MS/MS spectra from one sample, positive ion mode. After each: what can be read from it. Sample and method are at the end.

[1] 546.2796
mz 79.054 abund 114 C6H7+
mz 81.069 abund 204 C6H9+
mz 88.039 abund 999 C3H6NO2+
mz 91.053 abund 176 C7H7+
mz 93.069 abund 213 C7H9+
mz 95.085 abund 255 C7H11+
mz 98.983 abund 318 H4O4P+
mz 105.069 abund 252 C8H9+
mz 106.049 abund 599 C3H8NO3+
mz 107.085 abund 121 C8H11+
mz 119.085 abund 258 C9H11+
mz 121.100 abund 160 C9H13+
mz 129.054 abund 83 C6H9O3+
mz 131.085 abund 124 C10H11+
mz 133.100 abund 154 C10H13+
mz 145.100 abund 114 C11H13+
mz 147.116 abund 114 C11H15+
mz 155.010 abund 104 C3H8O5P+
mz 171.116 abund 79 C13H15+
mz 173.020 abund 228 C3H10O6P+
mz 175.147 abund 84 C13H19+
mz 185.131 abund 114 C14H17+
mz 203.178 abund 195 C15H23+
mz 269.225 abund 202 C20H29+
mz 285.241 abund 247 C17H33O3+
mz 287.235 abund 247 C20H31O+
mz 361.271 abund 579 C23H37O3+
mz 374.266 abund 116 C23H36NO3+
Best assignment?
A weak lead: LPS 20:4, C26H44NO9P, [M+H]+. Retention time: 340 s.

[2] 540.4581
mz 76.039 abund 999 C2H6NO2+
mz 81.069 abund 168 C6H9+
mz 83.085 abund 149 C6H11+
mz 89.059 abund 214
mz 95.085 abund 196 C7H11+
mz 97.064 abund 73 C6H9O+
mz 97.101 abund 159 C7H13+
mz 109.101 abund 181 C8H13+
mz 121.100 abund 143 C9H13+
mz 123.116 abund 125 C9H15+
mz 133.085 abund 145
mz 135.116 abund 152 C10H15+
mz 149.132 abund 170 C11H17+
mz 200.951 abund 148
mz 205.194 abund 127 C15H25+
mz 223.204 abund 119 C15H27O+
mz 252.231 abund 116 C16H30NO+
mz 266.282 abund 102 C18H36N+
mz 270.240 abund 87
mz 278.282 abund 404 C19H36N+
mz 298.235 abund 967 C17H32NO3+
mz 312.252 abund 87 C18H34NO3+
mz 316.246 abund 331 C17H34NO4+
mz 327.201 abund 115
What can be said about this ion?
Tentatively CC(C)CCCCCCCCCCCC(=O)OC(CCCCCCCCCC(C)C)CC(=O)NCC(=O)O or a related isomer (C32H61NO5, [M+H]+). Class: Carboxylic acids and derivatives. Retention time: 367 s.
Ranked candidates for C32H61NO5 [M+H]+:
- CC(C)CCCCCCCCCCCC(=O)OC(CCCCCCCCCC(C)C)CC(=O)NCC(=O)O, p=36%
- 2-(8-pentadecanoyloxypentadecanoylamino)acetic acid, CCCCCCCCCCCCCCC(=O)OC(CCCCCCC)CCCCCCC(=O)NCC(=O)O, p=6%
- CC(C)CCCCCCCCCCC(=O)OC(CCCCCCCCCCC(C)C)CC(=O)NCC(=O)O, p=4%
- not listed, p=54%

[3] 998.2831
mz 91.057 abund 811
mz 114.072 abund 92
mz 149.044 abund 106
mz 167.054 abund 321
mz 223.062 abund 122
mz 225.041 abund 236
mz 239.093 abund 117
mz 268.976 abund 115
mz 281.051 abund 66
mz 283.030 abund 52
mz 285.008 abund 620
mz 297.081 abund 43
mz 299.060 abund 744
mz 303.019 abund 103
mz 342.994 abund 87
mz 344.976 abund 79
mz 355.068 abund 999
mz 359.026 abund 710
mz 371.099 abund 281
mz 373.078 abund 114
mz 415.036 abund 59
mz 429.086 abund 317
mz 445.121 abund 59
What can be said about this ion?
Reads as siloxane background ion. Retention time: 401 s.

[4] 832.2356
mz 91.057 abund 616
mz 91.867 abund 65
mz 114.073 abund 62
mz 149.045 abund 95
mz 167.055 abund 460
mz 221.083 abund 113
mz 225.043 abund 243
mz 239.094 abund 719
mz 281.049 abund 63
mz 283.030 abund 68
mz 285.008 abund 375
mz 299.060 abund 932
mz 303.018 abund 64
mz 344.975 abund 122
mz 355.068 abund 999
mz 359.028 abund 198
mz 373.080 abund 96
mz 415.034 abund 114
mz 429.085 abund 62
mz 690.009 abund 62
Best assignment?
Reads as siloxane background ion. Retention time: 477 s.

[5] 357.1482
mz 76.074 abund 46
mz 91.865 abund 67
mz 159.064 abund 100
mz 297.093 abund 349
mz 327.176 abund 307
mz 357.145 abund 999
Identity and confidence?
Unassigned. Retention time: 482 s.

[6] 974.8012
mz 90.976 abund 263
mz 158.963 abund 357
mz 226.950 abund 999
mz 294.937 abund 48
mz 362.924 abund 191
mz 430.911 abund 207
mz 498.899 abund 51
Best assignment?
Likely salt cluster ion: C14H10O24F6Na13+. Retention time: 483 s.

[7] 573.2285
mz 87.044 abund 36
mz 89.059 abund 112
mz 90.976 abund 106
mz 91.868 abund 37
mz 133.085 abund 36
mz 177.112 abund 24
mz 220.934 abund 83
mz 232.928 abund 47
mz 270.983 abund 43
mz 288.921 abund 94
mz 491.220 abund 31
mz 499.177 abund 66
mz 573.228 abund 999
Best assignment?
No annotation. Retention time: 485 s.

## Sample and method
MS platform: Q Exactive
Sample: run type: blank
Data set: Non-targted MS/MS of Seaspray Aerosols amd DOM from BEAST 2018 experiment
Tags: DOM, Seaspray, Aerosol
